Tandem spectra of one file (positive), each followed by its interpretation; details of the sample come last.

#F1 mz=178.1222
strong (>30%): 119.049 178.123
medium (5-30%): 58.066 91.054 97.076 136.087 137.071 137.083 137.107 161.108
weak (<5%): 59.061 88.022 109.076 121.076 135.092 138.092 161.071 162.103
C11H16NO+; most likely C11H16NO as [M]+. No structure assigned. A better scan would help confirm this. (p = 0.74). Retention time: 7.3 min.
Chance of each structure for C11H16NO [M]+: trimethyl(phenacyl)azanium, C[N+](C)(C)CC(=O)c1ccccc1 (0.26) | (3-formylphenyl)methyl-trimethylazanium, C[N+](C)(C)Cc1cccc(C=O)c1 (0.03) | (2-formylphenyl)methyl-trimethylazanium, C[N+](C)(C)Cc1ccccc1C=O (0.03) | other (0.68)
Annotated peaks: 178.123 C11H16NO+ (precursor) | 138.092 C8H12NO+ (C3H4 lost) | 119.049 C8H7O+ (C3H9N lost) | 91.054 C7H7+ (C4H9NO lost) | 58.066 C3H8N+

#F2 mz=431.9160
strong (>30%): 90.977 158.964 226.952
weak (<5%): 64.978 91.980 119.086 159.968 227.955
Reads as inorganic or metal-containing ion. (p = 0.80). Retention time: 7.3 min.

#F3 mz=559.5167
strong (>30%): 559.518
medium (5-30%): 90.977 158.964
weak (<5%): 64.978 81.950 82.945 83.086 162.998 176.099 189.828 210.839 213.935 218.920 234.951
Reads as inorganic or metal-containing ion. (p = 0.80). Retention time: 7.3 min.

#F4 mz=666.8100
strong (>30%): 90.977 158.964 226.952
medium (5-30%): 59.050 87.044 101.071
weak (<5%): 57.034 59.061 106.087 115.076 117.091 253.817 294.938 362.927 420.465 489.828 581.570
Reads as inorganic or metal-containing ion. (p = 0.80). Retention time: 7.3 min.

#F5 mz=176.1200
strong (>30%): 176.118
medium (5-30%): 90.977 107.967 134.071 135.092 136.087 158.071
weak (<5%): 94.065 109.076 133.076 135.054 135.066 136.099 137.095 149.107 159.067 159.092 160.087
Ion formula probably C10H14N3+. (p = 0.88). Retention time: 7.3 min.
Annotated peaks: 176.118 C10H14N3+ (precursor) | 160.087 C9H10N3+ (CH4 lost) | 159.092 C10H11N2+ (NH3 lost) | 149.107 C9H13N2+ (HCN lost) | 137.095 C7H11N3+• | 136.099 C8H12N2+• | 136.087 C7H10N3+ (C3H4 lost) | 135.092 C8H11N2+ (C2H3N lost) | 134.071 C7H8N3+ (C3H6 lost) | 133.076 C8H9N2+ (C2H5N lost) | 109.076 C6H9N2+ (C4H5N lost) | 94.065 C6H8N+ (C4H6N2 lost)

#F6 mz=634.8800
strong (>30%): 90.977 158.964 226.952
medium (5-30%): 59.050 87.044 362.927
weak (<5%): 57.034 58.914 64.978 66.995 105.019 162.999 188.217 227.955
Reads as inorganic or metal-containing ion. (p = 0.80). Retention time: 7.4 min.

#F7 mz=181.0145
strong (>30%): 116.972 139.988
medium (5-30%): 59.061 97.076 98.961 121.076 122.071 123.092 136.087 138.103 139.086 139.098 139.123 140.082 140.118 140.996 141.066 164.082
Reads as nickel adduct ion (NiC6H9N3+). (p = 0.54). Retention time: 7.4 min.

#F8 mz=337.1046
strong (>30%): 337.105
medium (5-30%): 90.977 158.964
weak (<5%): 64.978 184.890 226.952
Composition C18H18NaO5+; not identified further. Another ion of the same compound would help confirm this. Retention time: 7.4 min.

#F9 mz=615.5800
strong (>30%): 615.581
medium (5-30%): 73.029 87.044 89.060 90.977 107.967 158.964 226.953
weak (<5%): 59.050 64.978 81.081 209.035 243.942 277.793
Reads as inorganic or metal-containing ion. (p = 0.80). Retention time: 7.4 min.

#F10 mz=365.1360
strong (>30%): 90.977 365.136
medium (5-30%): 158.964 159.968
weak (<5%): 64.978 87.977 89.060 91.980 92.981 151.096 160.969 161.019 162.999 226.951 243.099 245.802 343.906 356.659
Composition C20H22NaO5+; not identified further. Another ion of the same compound would help confirm this. Retention time: 7.4 min.

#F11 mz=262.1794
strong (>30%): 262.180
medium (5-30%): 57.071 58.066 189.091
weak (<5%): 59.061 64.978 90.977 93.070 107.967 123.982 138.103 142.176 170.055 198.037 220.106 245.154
Composition C16H24NO2+; not identified further. A better scan would help confirm this. (p = 0.94). Retention time: 7.4 min.
Annotated peaks: 262.180 C16H24NO2+ (precursor) | 245.154 C16H21O2+ (NH3 lost) | 189.091 C12H13O2+ (C4H11N lost) | 93.070 C7H9+ | 58.066 C3H8N+ | 57.071 C4H9+

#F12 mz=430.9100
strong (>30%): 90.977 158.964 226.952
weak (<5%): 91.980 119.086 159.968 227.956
Reads as inorganic or metal-containing ion. (p = 0.80). Retention time: 7.5 min.

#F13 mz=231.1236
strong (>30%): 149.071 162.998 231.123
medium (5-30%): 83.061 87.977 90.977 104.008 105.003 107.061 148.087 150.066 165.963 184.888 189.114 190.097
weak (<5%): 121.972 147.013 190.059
Composition C12H15N4O+; not identified further. A better scan would help confirm this. Retention time: 7.5 min.

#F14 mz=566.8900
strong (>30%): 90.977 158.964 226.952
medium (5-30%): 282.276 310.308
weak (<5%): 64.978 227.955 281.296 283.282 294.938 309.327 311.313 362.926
Reads as inorganic or metal-containing ion. (p = 0.80). Retention time: 7.5 min.

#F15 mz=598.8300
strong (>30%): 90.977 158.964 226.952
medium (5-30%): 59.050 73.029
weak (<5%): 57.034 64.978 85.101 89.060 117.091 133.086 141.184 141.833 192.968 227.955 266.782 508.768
Reads as inorganic or metal-containing ion. (p = 0.80). Retention time: 7.5 min.

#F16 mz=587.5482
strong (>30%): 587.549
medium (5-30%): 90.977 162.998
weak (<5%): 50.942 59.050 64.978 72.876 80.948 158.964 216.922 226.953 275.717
Reads as inorganic or metal-containing ion. (p = 0.80). Retention time: 7.6 min.

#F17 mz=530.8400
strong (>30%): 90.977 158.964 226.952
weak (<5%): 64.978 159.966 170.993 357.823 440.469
Reads as salt cluster ion (C5H9O12Cl2Na7K+). (p = 0.85). Retention time: 7.6 min.

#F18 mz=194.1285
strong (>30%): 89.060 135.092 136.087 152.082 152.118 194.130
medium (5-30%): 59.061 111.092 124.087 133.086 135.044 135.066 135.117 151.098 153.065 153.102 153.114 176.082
C10H16N3O+; most likely C10H15N3O as [M+H]+. No structure assigned. A better scan would help confirm this. (p = 0.75). Retention time: 7.6 min.
Annotated peaks: 194.130 C10H16N3O+ (precursor) | 153.102 C8H13N2O+ (C2H3N lost) | 152.118 C8H14N3+ (C2H2O lost) | 152.082 C7H10N3O+ (C3H6 lost) | 136.087 C7H10N3+ (C3H6O lost) | 135.092 C8H11N2+ (C2H5NO lost) | 124.087 C6H10N3+ (C4H6O lost) | 111.092 C6H11N2+ (C4H5NO lost) | 59.061 C2H7N2+

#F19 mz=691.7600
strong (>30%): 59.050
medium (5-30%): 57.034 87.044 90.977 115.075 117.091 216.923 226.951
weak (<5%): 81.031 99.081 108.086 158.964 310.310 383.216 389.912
Low-mass fragments fit 87.044 C4H7O2+, 59.050 C3H7O+, 57.034 C3H5O+. Retention time: 7.6 min.

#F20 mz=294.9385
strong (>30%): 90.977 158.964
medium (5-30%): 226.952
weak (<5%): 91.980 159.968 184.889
Reads as inorganic or metal-containing ion. (p = 0.80). Retention time: 7.6 min.

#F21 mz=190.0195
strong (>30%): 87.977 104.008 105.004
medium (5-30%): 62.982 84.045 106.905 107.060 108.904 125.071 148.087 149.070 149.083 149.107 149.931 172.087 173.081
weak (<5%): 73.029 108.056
No confident match or formula. Retention time: 7.6 min.

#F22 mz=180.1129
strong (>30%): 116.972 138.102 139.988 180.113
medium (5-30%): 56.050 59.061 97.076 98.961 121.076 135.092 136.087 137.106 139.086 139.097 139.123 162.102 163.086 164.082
C9H14N3O+; most likely C9H13N3O as [M+H]+. No structure assigned. Retention time: 7.6 min.

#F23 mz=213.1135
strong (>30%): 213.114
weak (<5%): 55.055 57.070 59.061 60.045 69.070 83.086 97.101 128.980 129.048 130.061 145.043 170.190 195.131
Composition C12H13N4+; not identified further. Another ion of the same compound would help confirm this. Retention time: 7.7 min.

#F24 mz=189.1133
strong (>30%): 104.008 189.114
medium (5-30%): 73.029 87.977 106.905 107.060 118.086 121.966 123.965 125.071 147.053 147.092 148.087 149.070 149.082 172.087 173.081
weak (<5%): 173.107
Composition C10H13N4+; not identified further. A better scan would help confirm this. Retention time: 7.7 min.

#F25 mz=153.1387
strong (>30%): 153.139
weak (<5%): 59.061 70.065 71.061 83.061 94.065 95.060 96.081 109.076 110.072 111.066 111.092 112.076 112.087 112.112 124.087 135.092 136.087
Composition C9H17N2+; not identified further. Retention time: 7.7 min.

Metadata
Organism or sample type: Homo sapiens
Acquired on: Q Exactive
Study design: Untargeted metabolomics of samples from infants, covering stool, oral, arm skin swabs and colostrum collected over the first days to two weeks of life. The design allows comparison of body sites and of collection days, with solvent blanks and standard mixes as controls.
Extract: ethanol-water (9:1)
Material: arm skin swab
Method: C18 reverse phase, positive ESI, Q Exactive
Time: day 6
